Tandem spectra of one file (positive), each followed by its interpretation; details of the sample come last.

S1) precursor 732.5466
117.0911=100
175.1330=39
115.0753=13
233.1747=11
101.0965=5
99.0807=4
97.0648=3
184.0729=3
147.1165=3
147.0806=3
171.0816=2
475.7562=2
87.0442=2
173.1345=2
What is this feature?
[M+NH4]+ of C36H74O13; best candidate, uncertain: PPG (12), CC(O)COC(C)COC(C)COC(C)COC(C)COC(C)COC(C)COC(C)COC(C)COC(C)COC(C)COC(C)CO. Class: Organooxygen compounds. tR 9.9 min.
Possible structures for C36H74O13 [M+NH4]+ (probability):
- PPG (12), CC(O)COC(C)COC(C)COC(C)COC(C)COC(C)COC(C)COC(C)COC(C)COC(C)COC(C)COC(C)CO: 67%
- OCCCOCCCOCCCOCCCOCCCOCCCOCCCOCCCOCCCOCCCOCCCOCCCO: 5%
- none of these: 28%
Assigned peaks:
- 99.0807 C6H11O+
- 101.0965 C6H13O+
- 115.0753 C6H11O2+
- 117.0911 C6H13O2+
- 175.1330 C9H19O3+
- 233.1747 C12H25O4+

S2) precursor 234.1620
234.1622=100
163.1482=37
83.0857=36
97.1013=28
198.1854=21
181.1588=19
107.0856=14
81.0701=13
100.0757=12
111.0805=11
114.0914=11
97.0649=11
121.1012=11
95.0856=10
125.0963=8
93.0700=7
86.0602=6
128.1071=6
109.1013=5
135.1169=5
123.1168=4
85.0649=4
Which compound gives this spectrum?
Ion formula probably C12H25ClNO+. tR 9.8 min.
Assigned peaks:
- 81.0701 C6H9+
- 83.0857 C6H11+
- 85.0649 C5H9O+
- 86.0602 C4H8NO+
- 93.0700 C7H9+
- 95.0856 C7H11+
- 97.0649 C6H9O+
- 97.1013 C7H13+
- 100.0757 C5H10NO+
- 107.0856 C8H11+
- 109.1013 C8H13+
- 111.0805 C7H11O+
- 114.0914 C6H12NO+
- 121.1012 C9H13+
- 123.1168 C9H15+
- 125.0963 C8H13O+
- 128.1071 C7H14NO+
- 198.1854 C12H24NO+ loss of HCl
- 234.1622 C12H25ClNO+ precursor

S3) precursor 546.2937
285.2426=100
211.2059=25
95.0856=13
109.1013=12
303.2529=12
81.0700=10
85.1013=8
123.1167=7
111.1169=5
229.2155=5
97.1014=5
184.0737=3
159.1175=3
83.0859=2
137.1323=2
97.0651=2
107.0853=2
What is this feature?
Tentatively the lipid SQMG 14:0 (C23H44O11S, [M+NH4]+). tR 9.7 min.
Assigned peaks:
- 81.0700 C6H9+
- 85.1013 C6H13+
- 95.0856 C7H11+
- 97.1014 C7H13+
- 109.1013 C8H13+
- 111.1169 C8H15+
- 123.1167 C9H15+
- 211.2059 C14H27O+
- 229.2155 C14H29O2+
- 285.2426 C17H33O3+
- 303.2529 C17H35O4+

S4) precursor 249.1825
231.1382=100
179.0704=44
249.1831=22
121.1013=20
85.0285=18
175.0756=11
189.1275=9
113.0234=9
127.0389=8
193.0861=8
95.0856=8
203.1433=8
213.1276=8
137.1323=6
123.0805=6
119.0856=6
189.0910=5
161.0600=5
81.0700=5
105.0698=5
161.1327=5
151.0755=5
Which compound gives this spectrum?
The ion is C14H26NaO2+. This ion alone may not settle the call. Some main peaks are unassigned, so the spectrum may be mixed. tR 9.8 min.

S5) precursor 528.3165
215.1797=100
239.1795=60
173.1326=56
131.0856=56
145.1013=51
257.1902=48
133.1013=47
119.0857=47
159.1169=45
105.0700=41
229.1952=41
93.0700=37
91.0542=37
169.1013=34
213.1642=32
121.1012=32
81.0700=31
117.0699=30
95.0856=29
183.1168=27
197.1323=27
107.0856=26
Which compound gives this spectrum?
Ion formula probably C27H46NO9+. tR 9.8 min.
Assigned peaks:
- 81.0700 C6H9+
- 91.0542 C7H7+
- 93.0700 C7H9+
- 95.0856 C7H11+
- 105.0700 C8H9+
- 107.0856 C8H11+
- 117.0699 C9H9+
- 119.0857 C9H11+
- 121.1012 C9H13+
- 131.0856 C10H11+
- 159.1169 C12H15+
- 169.1013 C13H13+
- 173.1326 C13H17+
- 183.1168 C14H15+
- 197.1323 C15H17+
- 213.1642 C16H21+
- 215.1797 C16H23+
- 229.1952 C17H25+
- 239.1795 C18H23+
- 257.1902 C18H25O+

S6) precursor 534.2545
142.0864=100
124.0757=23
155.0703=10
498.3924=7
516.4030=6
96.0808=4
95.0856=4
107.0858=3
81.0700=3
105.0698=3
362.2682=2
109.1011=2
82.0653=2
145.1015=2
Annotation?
Ion formula probably C24H40NO12+. tR 9.9 min.
Assigned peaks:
- 96.0808 C6H10N+
- 124.0757 C7H10NO+
- 142.0864 C7H12NO2+
- 155.0703 C8H11O3+

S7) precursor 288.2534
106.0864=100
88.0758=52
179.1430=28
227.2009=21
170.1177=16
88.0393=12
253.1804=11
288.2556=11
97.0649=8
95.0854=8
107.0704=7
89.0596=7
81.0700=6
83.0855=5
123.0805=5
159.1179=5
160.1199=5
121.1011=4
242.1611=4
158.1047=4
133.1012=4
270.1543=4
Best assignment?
Tentatively Lauryl diethanolamide, CCCCCCCCCCCC(=O)N(CCO)CCO or a related isomer (C16H33NO3, [M+H]+). tR 9.7 min.
Possible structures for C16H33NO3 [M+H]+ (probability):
- Lauryl diethanolamide, CCCCCCCCCCCC(=O)N(CCO)CCO: 60%
- none of these: 40%
Assigned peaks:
- 81.0700 C6H9+
- 83.0855 C6H11+
- 88.0393 C3H6NO2+
- 88.0758 C4H10NO+
- 95.0854 C7H11+
- 97.0649 C6H9O+
- 106.0864 C4H12NO2+
- 107.0704 C4H11O3+
- 121.1011 C9H13+
- 123.0805 C8H11O+
- 227.2009 C14H27O2+ loss of C2H7NO
- 288.2556 C16H34NO3+ precursor

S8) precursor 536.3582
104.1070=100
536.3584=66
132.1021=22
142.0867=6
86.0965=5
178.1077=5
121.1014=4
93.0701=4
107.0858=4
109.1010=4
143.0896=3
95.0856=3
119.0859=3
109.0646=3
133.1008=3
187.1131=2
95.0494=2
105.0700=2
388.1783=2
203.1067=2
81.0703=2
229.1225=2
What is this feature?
Likely LDGCC 20:5, CCC=CCC=CCC=CCC=CCC=CCCCC(=O)OCC(O)COC(OCC[N+](C)(C)C)C(=O)[O-] or a close isomer (C30H49NO7, [M+H]+). This scan alone may not settle the call. tR 9.9 min.
Assigned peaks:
- 86.0965 C5H12N+
- 93.0701 C7H9+
- 104.1070 C5H14NO+
- 121.1014 C9H13+
- 132.1021 C6H14NO2+
- 142.0867 C7H12NO2+
- 178.1077 C7H16NO4+
- 536.3584 C30H50NO7+ precursor

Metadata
Source given for the study: environmental samples
Instrument: Q Exactive
Study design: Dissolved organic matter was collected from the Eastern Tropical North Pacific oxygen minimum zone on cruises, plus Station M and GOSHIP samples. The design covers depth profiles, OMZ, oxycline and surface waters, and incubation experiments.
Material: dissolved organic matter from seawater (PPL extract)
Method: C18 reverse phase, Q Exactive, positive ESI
Extract: solid phase extraction (PPL), methanol
Title: Lab ETNP 2017 and 2018
